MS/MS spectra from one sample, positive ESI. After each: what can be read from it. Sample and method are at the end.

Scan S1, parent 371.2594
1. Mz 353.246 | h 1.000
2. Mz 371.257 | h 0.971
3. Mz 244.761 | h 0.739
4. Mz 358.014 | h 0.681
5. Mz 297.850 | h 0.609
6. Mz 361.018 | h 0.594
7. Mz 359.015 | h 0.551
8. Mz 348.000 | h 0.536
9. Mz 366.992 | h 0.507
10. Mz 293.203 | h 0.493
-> Ion formula probably C24H35O3+. Some main peaks are unassigned, so the spectrum may be mixed. Eluted at 3.9 min.

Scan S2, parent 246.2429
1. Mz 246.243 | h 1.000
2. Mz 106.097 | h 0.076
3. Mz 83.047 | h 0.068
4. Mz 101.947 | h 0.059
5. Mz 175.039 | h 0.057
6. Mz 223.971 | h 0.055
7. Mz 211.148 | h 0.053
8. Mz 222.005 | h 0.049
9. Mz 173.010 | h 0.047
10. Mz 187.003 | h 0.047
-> Ion formula probably C14H32NO2+. This scan alone may not settle the call. Eluted at 3.9 min.

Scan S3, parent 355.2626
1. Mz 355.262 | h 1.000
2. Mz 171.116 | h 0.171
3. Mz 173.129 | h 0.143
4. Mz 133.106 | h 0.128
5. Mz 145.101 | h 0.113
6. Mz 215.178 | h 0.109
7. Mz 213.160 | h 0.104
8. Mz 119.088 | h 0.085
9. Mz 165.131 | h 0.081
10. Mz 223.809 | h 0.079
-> Ion formula probably C24H35O2+. Eluted at 3.9 min.

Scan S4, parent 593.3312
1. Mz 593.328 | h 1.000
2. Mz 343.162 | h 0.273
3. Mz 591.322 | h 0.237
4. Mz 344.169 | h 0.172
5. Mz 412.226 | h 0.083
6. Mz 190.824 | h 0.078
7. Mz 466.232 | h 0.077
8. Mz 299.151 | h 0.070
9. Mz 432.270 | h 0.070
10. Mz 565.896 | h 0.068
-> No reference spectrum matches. Formula: undetermined. Eluted at 4.2 min.

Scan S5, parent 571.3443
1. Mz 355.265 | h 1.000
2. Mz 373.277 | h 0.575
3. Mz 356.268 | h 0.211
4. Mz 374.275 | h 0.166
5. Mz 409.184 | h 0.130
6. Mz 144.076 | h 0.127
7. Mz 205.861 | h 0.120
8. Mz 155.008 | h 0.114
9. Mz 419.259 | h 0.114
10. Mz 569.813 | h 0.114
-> The ion is C30H51O10+. This scan alone may not settle the call. Some main peaks are unassigned, so the spectrum may be mixed. Eluted at 4.2 min.

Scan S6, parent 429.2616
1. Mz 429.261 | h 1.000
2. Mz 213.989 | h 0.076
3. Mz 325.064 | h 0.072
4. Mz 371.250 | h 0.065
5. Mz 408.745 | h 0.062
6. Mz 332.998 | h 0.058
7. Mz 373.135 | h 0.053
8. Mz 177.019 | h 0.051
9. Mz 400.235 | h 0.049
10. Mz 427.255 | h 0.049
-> Ion formula probably C24H38NaO5+. This scan alone may not settle the call. Eluted at 4.2 min.

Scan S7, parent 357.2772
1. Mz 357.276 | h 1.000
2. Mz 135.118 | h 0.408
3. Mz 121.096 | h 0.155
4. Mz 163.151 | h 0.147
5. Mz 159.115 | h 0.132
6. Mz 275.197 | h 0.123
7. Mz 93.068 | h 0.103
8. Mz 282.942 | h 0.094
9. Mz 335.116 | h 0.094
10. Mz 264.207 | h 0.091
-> The ion is C24H37O2+. This scan alone may not settle the call. Eluted at 4.4 min.

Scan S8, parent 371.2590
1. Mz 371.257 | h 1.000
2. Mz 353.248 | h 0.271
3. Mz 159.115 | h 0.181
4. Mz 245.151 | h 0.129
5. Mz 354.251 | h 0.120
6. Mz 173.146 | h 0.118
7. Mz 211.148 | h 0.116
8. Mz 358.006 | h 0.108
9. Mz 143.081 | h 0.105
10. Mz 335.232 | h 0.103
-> The ion is C24H35O3+. Eluted at 4.5 min.

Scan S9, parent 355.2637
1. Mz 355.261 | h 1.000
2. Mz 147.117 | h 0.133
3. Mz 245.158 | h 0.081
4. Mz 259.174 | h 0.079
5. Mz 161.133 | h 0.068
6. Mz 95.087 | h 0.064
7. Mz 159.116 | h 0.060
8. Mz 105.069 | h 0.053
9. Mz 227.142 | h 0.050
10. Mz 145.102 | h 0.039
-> Ion C24H35O2+, likely [M+H-2H2O]+ of C24H38O4; structure open. Eluted at 4.5 min.

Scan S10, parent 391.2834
1. Mz 355.265 | h 1.000 | ann C24H35O2+
2. Mz 356.268 | h 0.280
3. Mz 373.274 | h 0.226 | ann C24H37O3+
4. Mz 213.164 | h 0.112 | ann C16H21+
5. Mz 247.169 | h 0.085 | ann C16H23O2+
6. Mz 261.189 | h 0.062
7. Mz 319.242 | h 0.061 | ann C24H31+
8. Mz 374.275 | h 0.058
9. Mz 391.285 | h 0.058 | ann C24H39O4+ precursor
10. Mz 133.100 | h 0.057
-> The ion is C24H39O4+. Class: Steroids and steroid derivatives. This scan alone may not settle the call. Confidence 0.97. Eluted at 4.5 min.

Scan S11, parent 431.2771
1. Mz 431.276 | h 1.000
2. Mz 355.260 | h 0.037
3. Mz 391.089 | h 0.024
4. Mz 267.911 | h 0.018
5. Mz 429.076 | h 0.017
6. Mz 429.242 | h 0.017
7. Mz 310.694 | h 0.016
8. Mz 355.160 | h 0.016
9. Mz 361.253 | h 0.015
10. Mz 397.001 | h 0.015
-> Ion formula probably C24H40NaO5+. Eluted at 4.6 min.

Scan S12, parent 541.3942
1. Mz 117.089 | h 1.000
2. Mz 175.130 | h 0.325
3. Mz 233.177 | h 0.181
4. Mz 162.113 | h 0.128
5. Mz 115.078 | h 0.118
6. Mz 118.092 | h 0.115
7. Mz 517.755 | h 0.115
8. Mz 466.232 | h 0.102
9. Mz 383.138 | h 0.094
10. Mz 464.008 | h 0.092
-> The ion is C27H57O10+. Some main peaks are unassigned, so the spectrum may be mixed. Eluted at 4.6 min.

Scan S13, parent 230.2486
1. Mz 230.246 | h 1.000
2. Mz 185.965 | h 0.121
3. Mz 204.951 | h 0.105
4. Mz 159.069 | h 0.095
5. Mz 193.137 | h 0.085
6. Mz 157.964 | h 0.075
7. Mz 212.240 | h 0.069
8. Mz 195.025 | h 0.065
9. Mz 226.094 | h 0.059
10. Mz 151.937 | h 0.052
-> Ion formula probably C14H32NO+. This scan alone may not settle the call. Eluted at 4.7 min.

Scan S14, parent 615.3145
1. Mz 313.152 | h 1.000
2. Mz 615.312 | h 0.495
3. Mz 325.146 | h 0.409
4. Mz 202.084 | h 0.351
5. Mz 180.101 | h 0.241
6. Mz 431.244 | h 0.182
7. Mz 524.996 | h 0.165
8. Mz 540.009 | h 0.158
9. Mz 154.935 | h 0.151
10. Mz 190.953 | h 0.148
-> Ion C33H44N4NaO6+, likely [M+Na]+ of C33H44N4O6; structure open. This scan alone may not settle the call. Confidence 0.71. Eluted at 4.7 min.
Ranked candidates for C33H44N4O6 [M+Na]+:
- Urobilinogen, CCC1=C(C)C(Cc2[nH]c(Cc3[nH]c(CC4NC(=O)C(C)=C4CC)c(C)c3CCC(=O)O)c(CCC(=O)O)c2C)NC1=O, p=0.29
- other, p=0.71

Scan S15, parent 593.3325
1. Mz 303.170 | h 1.000 | ann C17H23N2O3+
2. Mz 180.102 | h 0.904 | ann C10H14NO2+
3. Mz 593.335 | h 0.185 | ann C33H45N4O6+ precursor
4. Mz 468.249 | h 0.154 | ann C26H34N3O5+
5. Mz 304.174 | h 0.131
6. Mz 305.186 | h 0.116 | ann C17H25N2O3+
7. Mz 181.105 | h 0.090
8. Mz 124.076 | h 0.065 | ann C7H10NO+
9. Mz 344.174 | h 0.059
10. Mz 343.170 | h 0.046 | ann C24H23O2+
-> Tentatively Urobilinogen, CCC1=C(C)C(Cc2[nH]c(Cc3[nH]c(CC4NC(=O)C(C)=C4CC)c(C)c3CCC(=O)O)c(CCC(=O)O)c2C)NC1=O (C33H44N4O6, [M+H]+). Class: Tetrapyrroles and derivatives. Confidence 0.69. Eluted at 4.7 min.
Ranked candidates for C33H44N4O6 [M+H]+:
- Urobilinogen, CCC1=C(C)C(Cc2[nH]c(Cc3[nH]c(CC4NC(=O)C(C)=C4CC)c(C)c3CCC(=O)O)c(CCC(=O)O)c2C)NC1=O, p=0.69
- CCC1=C(C)C(Cc2[nH]c(Cc3[nH]c(CC4NC(=O)C(CC)=C4C)c(C)c3CCC(=O)O)c(CCC(=O)O)c2C)NC1=O, p=0.06
- other, p=0.25

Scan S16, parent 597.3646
1. Mz 180.102 | h 1.000 | ann C10H14NO2+
2. Mz 303.170 | h 0.453 | ann C17H23N2O3+
3. Mz 305.186 | h 0.352 | ann C17H25N2O3+
4. Mz 304.172 | h 0.192
5. Mz 181.105 | h 0.136
6. Mz 306.188 | h 0.099
7. Mz 597.365 | h 0.084 | ann C33H49N4O6+ precursor
8. Mz 595.349 | h 0.075
9. Mz 594.336 | h 0.044
10. Mz 345.184 | h 0.040 | ann C24H25O2+
-> Tentatively Stercobilinogen, CCC1C(=O)NC(Cc2[nH]c(Cc3[nH]c(CC4NC(=O)C(C)C4CC)c(C)c3CCC(=O)O)c(CCC(=O)O)c2C)C1C (C33H48N4O6, [M+H]+). Class: Tetrapyrroles and derivatives. Confidence 0.55. Eluted at 4.7 min.
Ranked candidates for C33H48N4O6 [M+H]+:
- Stercobilinogen, CCC1C(=O)NC(Cc2[nH]c(Cc3[nH]c(CC4NC(=O)C(C)C4CC)c(C)c3CCC(=O)O)c(CCC(=O)O)c2C)C1C, p=0.55
- other, p=0.45

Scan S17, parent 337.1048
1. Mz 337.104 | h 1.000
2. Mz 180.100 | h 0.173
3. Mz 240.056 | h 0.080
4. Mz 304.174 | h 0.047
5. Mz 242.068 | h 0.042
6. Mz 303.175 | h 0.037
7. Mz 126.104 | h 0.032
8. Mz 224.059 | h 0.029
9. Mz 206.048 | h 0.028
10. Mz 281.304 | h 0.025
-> The ion is C18H18NaO5+. This ion alone may not settle the call. Eluted at 4.7 min.

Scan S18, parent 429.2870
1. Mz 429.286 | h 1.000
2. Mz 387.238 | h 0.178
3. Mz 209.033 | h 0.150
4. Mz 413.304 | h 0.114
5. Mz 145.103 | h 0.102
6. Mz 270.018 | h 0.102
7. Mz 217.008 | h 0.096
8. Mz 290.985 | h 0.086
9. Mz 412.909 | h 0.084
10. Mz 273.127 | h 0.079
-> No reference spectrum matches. Formula: undetermined. Neutral losses: C3H6 to 387.238. Small ions: 145.103 C11H13+. Eluted at 4.8 min.

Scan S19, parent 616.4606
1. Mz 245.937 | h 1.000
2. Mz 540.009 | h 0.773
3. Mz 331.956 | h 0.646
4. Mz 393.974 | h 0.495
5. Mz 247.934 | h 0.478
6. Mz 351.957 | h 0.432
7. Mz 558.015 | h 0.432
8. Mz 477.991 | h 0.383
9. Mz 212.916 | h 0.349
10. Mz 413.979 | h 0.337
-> The ion is C30H66NO11+. This scan alone may not settle the call. Some main peaks are unassigned, so the spectrum may be mixed. Eluted at 4.9 min.

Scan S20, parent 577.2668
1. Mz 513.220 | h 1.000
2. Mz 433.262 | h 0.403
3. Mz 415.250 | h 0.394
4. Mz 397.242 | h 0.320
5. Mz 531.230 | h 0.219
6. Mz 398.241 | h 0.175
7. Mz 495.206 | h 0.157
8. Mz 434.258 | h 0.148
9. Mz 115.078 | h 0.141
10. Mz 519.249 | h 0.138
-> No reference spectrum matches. Formula: undetermined. Eluted at 4.9 min.

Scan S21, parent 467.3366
1. Mz 431.315 | h 1.000 | ann C27H43O4+
2. Mz 339.273 | h 0.374
3. Mz 432.311 | h 0.234
4. Mz 340.275 | h 0.228
5. Mz 185.133 | h 0.207 | ann C14H17+
6. Mz 433.323 | h 0.168
7. Mz 321.255 | h 0.162
8. Mz 467.339 | h 0.132 | ann C27H47O6+ precursor
9. Mz 161.132 | h 0.114 | ann C12H17+
10. Mz 291.004 | h 0.111
-> Ion formula probably C27H47O6+. Confidence 0.59. Eluted at 5.0 min.
Ranked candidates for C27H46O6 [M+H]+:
- COCCOC(=O)CCC(C)C1CCC2C3C(O)CC4CC(O)CCC4(C)C3CC(O)C12C, p=0.10
- other, p=0.90

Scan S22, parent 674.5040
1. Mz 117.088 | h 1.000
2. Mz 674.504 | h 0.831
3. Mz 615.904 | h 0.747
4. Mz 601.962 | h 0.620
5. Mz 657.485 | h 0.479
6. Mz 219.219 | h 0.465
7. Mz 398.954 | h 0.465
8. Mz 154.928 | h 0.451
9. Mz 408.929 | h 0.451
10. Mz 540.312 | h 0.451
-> Ion formula probably C33H72NO12+. This scan alone may not settle the call. Some main peaks are unassigned, so the spectrum may be mixed. Eluted at 5.1 min.

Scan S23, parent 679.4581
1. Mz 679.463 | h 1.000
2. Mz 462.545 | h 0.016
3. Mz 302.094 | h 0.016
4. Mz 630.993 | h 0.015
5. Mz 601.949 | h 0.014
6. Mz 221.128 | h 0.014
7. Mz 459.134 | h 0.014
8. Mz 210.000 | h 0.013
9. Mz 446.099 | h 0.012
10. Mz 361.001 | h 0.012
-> Ion formula probably C33H68NaO12+. This ion alone may not settle the call. Eluted at 5.1 min.

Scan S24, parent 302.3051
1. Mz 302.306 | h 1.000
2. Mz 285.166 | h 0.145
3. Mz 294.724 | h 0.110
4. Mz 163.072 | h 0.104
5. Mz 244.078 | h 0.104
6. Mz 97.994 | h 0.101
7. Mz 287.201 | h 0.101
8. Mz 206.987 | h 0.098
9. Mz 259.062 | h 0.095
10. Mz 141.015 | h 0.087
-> Ion formula probably C18H40NO2+. Eluted at 5.2 min.

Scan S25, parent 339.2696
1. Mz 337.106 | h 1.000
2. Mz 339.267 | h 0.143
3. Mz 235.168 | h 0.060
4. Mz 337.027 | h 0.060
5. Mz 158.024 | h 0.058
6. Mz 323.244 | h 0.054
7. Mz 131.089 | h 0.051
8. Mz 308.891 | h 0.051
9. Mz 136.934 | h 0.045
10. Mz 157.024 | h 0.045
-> Ion formula probably C24H35O+. This scan alone may not settle the call. Some main peaks are unassigned, so the spectrum may be mixed. Eluted at 5.3 min.

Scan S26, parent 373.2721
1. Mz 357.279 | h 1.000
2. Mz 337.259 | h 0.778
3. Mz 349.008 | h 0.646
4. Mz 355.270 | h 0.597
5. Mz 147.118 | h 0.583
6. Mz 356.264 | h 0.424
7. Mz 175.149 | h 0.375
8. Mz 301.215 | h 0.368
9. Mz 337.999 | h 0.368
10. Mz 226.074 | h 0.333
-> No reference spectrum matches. Formula: undetermined. Small ions: 147.118 C11H15+. Eluted at 5.3 min.

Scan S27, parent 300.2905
1. Mz 282.279 | h 1.000 | ann C18H36NO+
2. Mz 283.285 | h 0.298
3. Mz 300.287 | h 0.241 | ann C18H38NO2+ precursor
4. Mz 251.997 | h 0.140
5. Mz 235.210 | h 0.136
6. Mz 252.271 | h 0.111
7. Mz 292.090 | h 0.111
8. Mz 185.036 | h 0.102
9. Mz 245.218 | h 0.102
10. Mz 257.067 | h 0.098
-> Ion C18H38NO2+, likely [M+H]+ of C18H37NO2; structure open. Confidence 0.82. Eluted at 5.4 min.

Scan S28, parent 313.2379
1. Mz 149.060 | h 1.000 | ann C9H9O2+
2. Mz 313.235 | h 0.492 | ann C18H33O4+ precursor
3. Mz 285.891 | h 0.174
4. Mz 292.899 | h 0.158
5. Mz 105.034 | h 0.145 | ann C7H5O+
6. Mz 288.944 | h 0.122
7. Mz 81.068 | h 0.100
8. Mz 150.126 | h 0.096
9. Mz 179.005 | h 0.087
10. Mz 295.224 | h 0.087
-> Ion C18H33O4+, likely [M+H]+ of C18H32O4; structure open. Confidence 0.83. Eluted at 5.4 min.

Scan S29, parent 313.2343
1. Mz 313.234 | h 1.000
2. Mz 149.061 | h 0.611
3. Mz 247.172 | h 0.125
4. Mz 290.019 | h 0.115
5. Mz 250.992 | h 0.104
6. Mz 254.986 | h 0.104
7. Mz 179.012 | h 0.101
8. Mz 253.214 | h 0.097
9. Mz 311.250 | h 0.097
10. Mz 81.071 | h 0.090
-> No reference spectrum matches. Formula: undetermined. Neutral losses: C2H4O2 to 253.214. Small ions: 81.071 C6H9+. Eluted at 5.5 min.

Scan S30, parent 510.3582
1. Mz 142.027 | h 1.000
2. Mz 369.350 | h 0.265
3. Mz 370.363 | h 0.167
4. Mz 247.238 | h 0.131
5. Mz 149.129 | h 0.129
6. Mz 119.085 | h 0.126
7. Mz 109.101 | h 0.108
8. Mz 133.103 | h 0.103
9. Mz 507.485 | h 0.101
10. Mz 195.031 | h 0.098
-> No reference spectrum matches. Formula: undetermined. Small ions: 109.101 C8H13+. Eluted at 5.6 min.

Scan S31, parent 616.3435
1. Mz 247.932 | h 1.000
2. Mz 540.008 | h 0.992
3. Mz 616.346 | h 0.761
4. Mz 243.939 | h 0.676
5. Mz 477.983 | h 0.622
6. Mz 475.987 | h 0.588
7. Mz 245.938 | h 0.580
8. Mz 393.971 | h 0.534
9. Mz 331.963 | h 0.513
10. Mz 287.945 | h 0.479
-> Ion formula probably C27H55NO12P+. This scan alone may not settle the call. Some main peaks are unassigned, so the spectrum may be mixed. Eluted at 5.7 min.

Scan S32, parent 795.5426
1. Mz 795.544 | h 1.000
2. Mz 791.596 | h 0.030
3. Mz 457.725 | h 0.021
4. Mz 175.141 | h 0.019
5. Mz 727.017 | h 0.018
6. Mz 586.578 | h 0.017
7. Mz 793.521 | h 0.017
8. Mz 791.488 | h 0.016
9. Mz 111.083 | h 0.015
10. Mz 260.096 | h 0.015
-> Ion formula probably C39H80NaO14+. This ion alone may not settle the call. Eluted at 5.7 min.

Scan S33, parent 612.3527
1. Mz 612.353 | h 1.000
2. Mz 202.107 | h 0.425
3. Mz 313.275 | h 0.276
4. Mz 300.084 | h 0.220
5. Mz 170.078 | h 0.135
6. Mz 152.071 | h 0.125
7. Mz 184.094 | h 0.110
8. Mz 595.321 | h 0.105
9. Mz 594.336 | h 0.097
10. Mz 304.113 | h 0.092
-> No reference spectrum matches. Formula: undetermined. Eluted at 5.7 min.

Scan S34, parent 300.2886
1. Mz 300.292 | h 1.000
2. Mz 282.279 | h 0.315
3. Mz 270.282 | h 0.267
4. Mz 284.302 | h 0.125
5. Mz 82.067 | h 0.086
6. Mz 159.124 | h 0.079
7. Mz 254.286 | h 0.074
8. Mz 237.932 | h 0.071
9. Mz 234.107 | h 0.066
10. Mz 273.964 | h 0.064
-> Ion C18H38NO2+, likely [M+H]+ of C18H37NO2; structure open. Eluted at 5.8 min.

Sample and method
Species: Homo sapiens
Acquired on: impact
Preparation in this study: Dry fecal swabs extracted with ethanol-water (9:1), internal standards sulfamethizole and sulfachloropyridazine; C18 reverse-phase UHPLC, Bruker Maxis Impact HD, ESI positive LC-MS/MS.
Clinical group: healthy
Time: day 24
Material: feces
Extract: ethanol-water (9:1)
Method: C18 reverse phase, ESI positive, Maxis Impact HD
Project: Malawi Legume Study
Repository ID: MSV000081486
